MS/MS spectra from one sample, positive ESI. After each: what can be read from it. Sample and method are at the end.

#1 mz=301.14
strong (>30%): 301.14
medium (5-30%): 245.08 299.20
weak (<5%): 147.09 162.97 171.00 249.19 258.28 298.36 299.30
Best ion formula, uncertain: C16H22NaO4+. Another ion of the same compound would help confirm this. RT 366 s.

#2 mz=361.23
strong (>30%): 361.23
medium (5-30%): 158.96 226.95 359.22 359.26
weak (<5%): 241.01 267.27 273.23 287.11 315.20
Best ion formula, uncertain: C22H33O4+. This scan alone may not settle the call. RT 336 s.

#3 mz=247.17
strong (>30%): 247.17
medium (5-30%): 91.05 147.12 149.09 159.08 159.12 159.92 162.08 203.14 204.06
Best ion formula, uncertain: C16H23O2+. RT 294 s.

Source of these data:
Species: Cyanobacteria
MS platform: maXis
Preparation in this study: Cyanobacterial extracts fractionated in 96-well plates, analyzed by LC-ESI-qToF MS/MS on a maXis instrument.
Sample metadata: method: LC-ESI-qToF MS/MS, maXis
Data set: Cyanobacteria
